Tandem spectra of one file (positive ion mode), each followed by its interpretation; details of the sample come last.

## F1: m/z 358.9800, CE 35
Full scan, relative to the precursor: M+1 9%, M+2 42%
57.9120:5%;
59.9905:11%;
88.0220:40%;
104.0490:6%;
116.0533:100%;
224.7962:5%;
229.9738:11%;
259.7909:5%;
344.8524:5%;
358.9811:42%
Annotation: Probably not a sample metabolite as such: aluminium adduct ion, AlC15H8O7S+. RT 21.7 min.

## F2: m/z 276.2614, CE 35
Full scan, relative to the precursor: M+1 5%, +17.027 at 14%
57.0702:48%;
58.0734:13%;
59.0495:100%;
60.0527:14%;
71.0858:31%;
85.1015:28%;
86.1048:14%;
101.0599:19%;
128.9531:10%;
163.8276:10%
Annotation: Ion C16H35O3+, likely [M+H]+ of C16H34O3; structure open. The selected precursor is its M+1 isotope peak. RT 21.8 min.

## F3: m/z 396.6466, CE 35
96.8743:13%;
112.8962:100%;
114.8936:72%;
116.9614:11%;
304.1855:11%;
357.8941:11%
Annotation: Reads as inorganic or metal-containing ion. RT 21.7 min.

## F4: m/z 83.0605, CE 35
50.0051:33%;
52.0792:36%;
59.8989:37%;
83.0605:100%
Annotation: Ion formula probably C4H7N2+. Much of the strong signal is not assigned to this ion. RT 21.7 min.

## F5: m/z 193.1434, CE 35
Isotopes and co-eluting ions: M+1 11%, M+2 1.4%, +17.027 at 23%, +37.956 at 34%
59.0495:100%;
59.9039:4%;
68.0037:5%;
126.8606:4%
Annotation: Ion C9H21O4+, likely [M+H]+ of C9H20O4; structure open. RT 21.8 min.
Peaks:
- 59.0495 = C3H7O+

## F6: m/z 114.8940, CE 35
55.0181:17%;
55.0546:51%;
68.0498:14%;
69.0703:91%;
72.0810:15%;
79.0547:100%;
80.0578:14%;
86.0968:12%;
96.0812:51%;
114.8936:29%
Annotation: No confident formula. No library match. The spectrum may be mixed. RT 21.7 min.

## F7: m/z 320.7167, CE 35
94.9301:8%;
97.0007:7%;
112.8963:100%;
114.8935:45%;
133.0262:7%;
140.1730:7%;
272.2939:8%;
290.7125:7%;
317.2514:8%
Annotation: Reads as inorganic or metal-containing ion. A better scan would help confirm this. RT 21.8 min.

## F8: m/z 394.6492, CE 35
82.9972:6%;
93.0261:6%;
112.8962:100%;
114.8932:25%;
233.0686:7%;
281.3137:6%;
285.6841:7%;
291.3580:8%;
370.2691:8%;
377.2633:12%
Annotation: Reads as inorganic or metal-containing ion. A better scan would help confirm this. RT 21.7 min.

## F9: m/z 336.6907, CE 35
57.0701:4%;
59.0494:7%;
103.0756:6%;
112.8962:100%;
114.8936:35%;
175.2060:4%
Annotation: Reads as inorganic or metal-containing ion. RT 21.8 min.

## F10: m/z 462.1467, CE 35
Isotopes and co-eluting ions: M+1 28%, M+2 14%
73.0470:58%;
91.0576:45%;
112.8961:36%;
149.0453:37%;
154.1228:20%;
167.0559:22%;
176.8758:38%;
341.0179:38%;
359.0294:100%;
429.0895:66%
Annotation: Reads as siloxane background ion. RT 21.7 min.

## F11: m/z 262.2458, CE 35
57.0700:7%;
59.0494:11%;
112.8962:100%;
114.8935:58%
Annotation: Composition C15H33O3+; not identified further. The selected precursor is its M+1 isotope peak. The spectrum may be mixed. RT 21.7 min.

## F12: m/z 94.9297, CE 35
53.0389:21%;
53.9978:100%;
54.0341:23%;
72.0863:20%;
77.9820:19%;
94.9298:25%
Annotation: No confident formula. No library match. RT 21.8 min.

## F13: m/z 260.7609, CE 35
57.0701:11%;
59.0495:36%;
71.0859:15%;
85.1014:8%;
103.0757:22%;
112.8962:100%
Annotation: Small ions: 59.0495 C3H7O+, 57.0701 C4H9+. No confident formula. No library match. The spectrum may be mixed. RT 21.8 min.

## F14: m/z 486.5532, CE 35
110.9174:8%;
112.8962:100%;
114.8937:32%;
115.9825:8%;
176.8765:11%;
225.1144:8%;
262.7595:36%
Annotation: Reads as inorganic or metal-containing ion. RT 21.7 min.

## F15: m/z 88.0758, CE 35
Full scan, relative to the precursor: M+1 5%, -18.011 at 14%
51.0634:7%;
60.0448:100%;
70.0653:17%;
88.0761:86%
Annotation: Ion C4H10NO+, likely [M+H]+ of C4H9NO; structure open. RT 21.8 min.
Peaks:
- 60.0448 = C2H6NO+ (C2H4 lost)
- 70.0653 = C4H8N+ (H2O lost)
- 88.0761 = C4H10NO+ precursor
Possible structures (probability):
- N-ethylacetamide, CCNC(C)=O as [M+H]+ 0.30
- 1-hydroxy-1-methylazetidin-1-ium, C[N+]1(O)CCC1 as [M]+ 0.13
- Butyramide, CCCC(N)=O as [M+H]+ 0.10
- 3-methylazetidin-2-ol, CC1CNC1O as [M+H]+ 0.05
- none of these 0.42

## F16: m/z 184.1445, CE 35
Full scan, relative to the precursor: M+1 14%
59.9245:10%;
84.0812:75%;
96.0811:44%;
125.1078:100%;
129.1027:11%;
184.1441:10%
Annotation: Ion formula probably C9H18N3O+. RT 21.7 min.
Peaks:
- 84.0812 = C5H10N+
- 96.0811 = C6H10N+ (C3H8N2O lost)
- 125.1078 = C7H13N2+ (C2H5NO lost)
- 129.1027 = C6H13N2O+ (C3H5N lost)
- 184.1441 = C9H18N3O+ precursor

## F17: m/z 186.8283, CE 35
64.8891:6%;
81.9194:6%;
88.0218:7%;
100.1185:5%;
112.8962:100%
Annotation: Reads as inorganic or metal-containing ion. RT 21.8 min.

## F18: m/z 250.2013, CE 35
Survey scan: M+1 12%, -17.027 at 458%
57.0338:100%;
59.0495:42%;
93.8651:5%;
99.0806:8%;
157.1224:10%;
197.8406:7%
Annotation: Ion formula probably C12H28NO4+. RT 21.7 min.
Peaks:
- 57.0338 = C3H5O+
- 59.0495 = C3H7O+
- 99.0806 = C6H11O+
- 157.1224 = C9H17O2+ (C3H11NO2 lost)
Possible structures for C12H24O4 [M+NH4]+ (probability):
- C=CCOCC(C)OCC(C)OCC(C)O 0.31
- 2-[2-(2-prop-2-enoxypropoxy)propoxy]propan-1-ol, C=CCOC(C)COC(C)COC(C)CO 0.05
- none of these 0.64

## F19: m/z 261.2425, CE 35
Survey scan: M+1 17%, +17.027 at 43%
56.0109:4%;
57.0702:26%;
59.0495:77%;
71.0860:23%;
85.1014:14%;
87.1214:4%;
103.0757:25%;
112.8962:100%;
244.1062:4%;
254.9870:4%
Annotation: Ion C15H33O3+, likely [M+H]+ of C15H32O3; structure open. Likely class: Organooxygen compounds. RT 21.7 min.
Peaks:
- 57.0702 = C4H9+
- 59.0495 = C3H7O+
- 71.0860 = C5H11+
- 85.1014 = C6H13+
- 103.0757 = C5H11O2+
Possible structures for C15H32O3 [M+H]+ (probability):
- 1-[2-(2-methoxyethoxy)ethoxy]decane, CCCCCCCCCCOCCOCCOC 0.45
- none of these 0.55

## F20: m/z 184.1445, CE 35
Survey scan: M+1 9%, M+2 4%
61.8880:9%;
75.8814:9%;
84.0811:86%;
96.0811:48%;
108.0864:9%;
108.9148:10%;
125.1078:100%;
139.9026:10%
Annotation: Ion formula probably C9H18N3O+. RT 21.8 min.
Peaks:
- 84.0811 = C5H10N+
- 96.0811 = C6H10N+ (C3H8N2O lost)
- 125.1078 = C7H13N2+ (C2H5NO lost)

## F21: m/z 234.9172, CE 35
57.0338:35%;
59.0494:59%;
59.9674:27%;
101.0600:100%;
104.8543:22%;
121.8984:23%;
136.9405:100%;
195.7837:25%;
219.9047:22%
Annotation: Neutral losses: H3PO4 to 136.9405. No confident formula. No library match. The spectrum may be mixed. RT 21.7 min.

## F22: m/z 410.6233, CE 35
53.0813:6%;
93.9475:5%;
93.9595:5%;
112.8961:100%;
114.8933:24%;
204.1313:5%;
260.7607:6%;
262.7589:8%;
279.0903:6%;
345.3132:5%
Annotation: Reads as inorganic or metal-containing ion. A better scan would help confirm this. RT 21.7 min.

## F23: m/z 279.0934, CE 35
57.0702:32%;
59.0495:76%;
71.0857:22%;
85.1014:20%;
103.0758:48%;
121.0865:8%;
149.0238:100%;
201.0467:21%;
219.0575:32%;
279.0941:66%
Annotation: Ion formula probably C18H16OP+. The spectrum may be mixed. RT 21.7 min.

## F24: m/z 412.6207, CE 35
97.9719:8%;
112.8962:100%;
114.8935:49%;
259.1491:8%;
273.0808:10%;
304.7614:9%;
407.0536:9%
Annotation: Reads as inorganic or metal-containing ion. RT 21.7 min.

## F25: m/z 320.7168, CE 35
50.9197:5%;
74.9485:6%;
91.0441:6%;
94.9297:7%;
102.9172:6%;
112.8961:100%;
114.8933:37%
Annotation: Reads as inorganic or metal-containing ion. A better scan would help confirm this. RT 21.7 min.

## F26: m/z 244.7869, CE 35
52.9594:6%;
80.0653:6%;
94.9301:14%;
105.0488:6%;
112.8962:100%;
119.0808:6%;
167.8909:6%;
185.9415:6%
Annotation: Reads as inorganic or metal-containing ion. RT 21.8 min.

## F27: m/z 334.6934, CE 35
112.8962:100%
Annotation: Reads as inorganic or metal-containing ion. RT 21.7 min.

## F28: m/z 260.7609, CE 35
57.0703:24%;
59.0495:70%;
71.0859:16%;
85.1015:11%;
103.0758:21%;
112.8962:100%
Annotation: Small ions: 59.0495 C3H7O+, 57.0703 C4H9+. No confident formula. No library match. The spectrum may be mixed. RT 21.7 min.

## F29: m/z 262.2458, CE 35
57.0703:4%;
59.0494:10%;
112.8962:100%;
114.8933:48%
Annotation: Composition C15H33O3+; not identified further. The selected precursor is its M+1 isotope peak. The spectrum may be mixed. RT 21.8 min.

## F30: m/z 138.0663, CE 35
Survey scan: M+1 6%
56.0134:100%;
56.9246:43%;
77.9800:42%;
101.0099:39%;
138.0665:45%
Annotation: Ion formula probably C6H8N3O+. RT 21.7 min.

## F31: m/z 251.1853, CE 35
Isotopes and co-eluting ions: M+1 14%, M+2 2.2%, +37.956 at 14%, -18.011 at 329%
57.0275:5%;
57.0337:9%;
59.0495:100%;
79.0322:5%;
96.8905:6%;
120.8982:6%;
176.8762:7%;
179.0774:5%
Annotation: Tentatively Tetrapropylene glycol, CC(O)COC(C)COC(C)COC(C)CO (C12H26O5, [M+H]+). A better scan would help confirm this. RT 21.8 min.
Peaks:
- 57.0337 = C3H5O+
- 59.0495 = C3H7O+
Possible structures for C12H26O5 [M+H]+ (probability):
- Tetrapropylene glycol, CC(O)COC(C)COC(C)COC(C)CO 0.59
- CC(O)COC(C)COCC(C)OCC(C)O 0.05
- none of these 0.36

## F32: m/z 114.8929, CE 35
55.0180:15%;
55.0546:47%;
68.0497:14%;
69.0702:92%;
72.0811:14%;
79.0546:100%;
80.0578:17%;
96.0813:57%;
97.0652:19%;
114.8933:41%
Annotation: No confident formula. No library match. RT 21.7 min.

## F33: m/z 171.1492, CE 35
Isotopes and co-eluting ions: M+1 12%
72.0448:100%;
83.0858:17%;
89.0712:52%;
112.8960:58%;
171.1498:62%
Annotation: Ion C9H19N2O+, likely [M+H]+ of C9H18N2O; structure open. RT 21.8 min.
Peaks:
- 72.0448 = C3H6NO+ (C6H13N lost)
- 83.0858 = C6H11+ (C3H8N2O lost)
- 89.0712 = C3H9N2O+ (C6H10 lost)
- 171.1498 = C9H19N2O+ precursor
Possible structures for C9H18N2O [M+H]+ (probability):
- 3-Cyclohexyl-1,1-dimethylurea, CN(C)C(=O)NC1CCCCC1 0.50
- none of these 0.50

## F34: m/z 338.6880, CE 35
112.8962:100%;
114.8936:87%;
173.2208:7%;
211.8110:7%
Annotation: Reads as inorganic or metal-containing ion. RT 21.8 min.

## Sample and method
Organism: Vibrio cholerae
Instrument: Thermo Fusion Orbitrap
Sample metadata: method: hilic pos; strain: N16961 background; material: bacterial cells; genotype: wild type; sample source: Bacterial origin
Study: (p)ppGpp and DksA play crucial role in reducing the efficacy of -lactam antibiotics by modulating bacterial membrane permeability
